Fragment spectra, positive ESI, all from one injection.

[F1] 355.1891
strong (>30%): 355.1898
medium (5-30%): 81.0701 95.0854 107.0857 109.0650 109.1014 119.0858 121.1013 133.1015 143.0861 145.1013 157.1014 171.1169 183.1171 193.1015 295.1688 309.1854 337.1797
Tentative composition C20H28NaO4+. Another ion of the same compound would help confirm this. Estimated probability 0.80. Elutes at 9.6 min.
Annotated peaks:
81.0701 = C6H9+
95.0854 = C7H11+
107.0857 = C8H11+
109.0650 = C7H9O+
109.1014 = C8H13+
119.0858 = C9H11+
121.1013 = C9H13+
133.1015 = C10H13+
143.0861 = C11H11+
145.1013 = C11H13+
157.1014 = C12H13+
171.1169 = C13H15+
183.1171 = C14H15+
193.1015 = C15H13+
295.1688 = C20H23O2+ (loss of H5NaO2)
355.1898 = C20H28NaO4+ precursor

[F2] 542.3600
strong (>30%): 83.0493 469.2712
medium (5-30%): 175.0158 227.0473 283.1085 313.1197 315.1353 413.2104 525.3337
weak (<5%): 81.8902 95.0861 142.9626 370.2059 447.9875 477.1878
Likely formula C29H49O6P ([M+NH4]+, ion C29H53NO6P+). Estimated probability 0.80. Elutes at 11.7 min.
Annotated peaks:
83.0493 = C5H7O+
175.0158 = C6H8O4P+
227.0473 = C10H12O4P+
283.1085 = C14H20O4P+
313.1197 = C15H22O5P+
315.1353 = C15H24O5P+
413.2104 = C21H34O6P+
469.2712 = C25H42O6P+ (loss of C4H11N)
525.3337 = C29H50O6P+ (loss of NH3)

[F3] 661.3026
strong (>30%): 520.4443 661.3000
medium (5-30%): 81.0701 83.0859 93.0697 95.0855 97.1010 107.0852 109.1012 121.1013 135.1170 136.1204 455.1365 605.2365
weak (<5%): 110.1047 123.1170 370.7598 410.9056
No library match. No confident formula. By mass alone: 135.1170 C10H15+, 123.1170 C9H15+, 121.1013 C9H13+, 109.1012 C8H13+, 107.0852 C8H11+, 97.1010 C7H13+, 95.0855 C7H11+, 93.0697 C7H9+, 83.0859 C6H11+, 81.0701 C6H9+. Elutes at 10.9 min.

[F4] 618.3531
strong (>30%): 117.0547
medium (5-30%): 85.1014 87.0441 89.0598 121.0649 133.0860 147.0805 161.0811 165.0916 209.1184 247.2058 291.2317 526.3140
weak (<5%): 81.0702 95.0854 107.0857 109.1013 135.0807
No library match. Formula candidates: C27H58NO10P2+ 0.09. By mass alone: 165.0916 C10H13O2+, 161.0811 C7H13O4+, 133.0860 C6H13O3+, 121.0649 C8H9O+, 117.0547 C5H9O3+, 89.0598 C4H9O2+, 87.0441 C4H7O2+, 85.1014 C6H13+. Possible markers: 89.0598 (polyethylene glycol unit). Elutes at 10.9 min.

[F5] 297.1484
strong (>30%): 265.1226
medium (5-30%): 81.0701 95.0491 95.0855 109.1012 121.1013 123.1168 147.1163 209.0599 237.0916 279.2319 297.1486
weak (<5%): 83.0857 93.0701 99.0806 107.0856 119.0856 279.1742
Likely formula C19H20O3 ([M+H]+, ion C19H21O3+). Estimated probability 0.80. Elutes at 10.6 min.
Annotated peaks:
81.0701 = C6H9+
83.0857 = C6H11+
93.0701 = C7H9+
95.0491 = C6H7O+
95.0855 = C7H11+
107.0856 = C8H11+
109.1012 = C8H13+
119.0856 = C9H11+
121.1013 = C9H13+
123.1168 = C9H15+
147.1163 = C11H15+
209.0599 = C14H9O2+ (loss of C5H12O)
237.0916 = C16H13O2+ (loss of C3H8O)
265.1226 = C18H17O2+ (loss of CH4O)
297.1486 = C19H21O3+ precursor

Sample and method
Source given for the study: environmental samples
MS platform: Q Exactive
Preparation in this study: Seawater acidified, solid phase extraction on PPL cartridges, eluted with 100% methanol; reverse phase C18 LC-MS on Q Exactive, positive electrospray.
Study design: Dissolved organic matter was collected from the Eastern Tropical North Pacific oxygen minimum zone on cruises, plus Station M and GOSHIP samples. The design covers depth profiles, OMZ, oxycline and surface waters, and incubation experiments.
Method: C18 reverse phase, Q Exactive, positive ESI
Extract: solid phase extraction (PPL), methanol
Material: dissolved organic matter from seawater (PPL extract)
Project: Lab ETNP 2017 and 2018
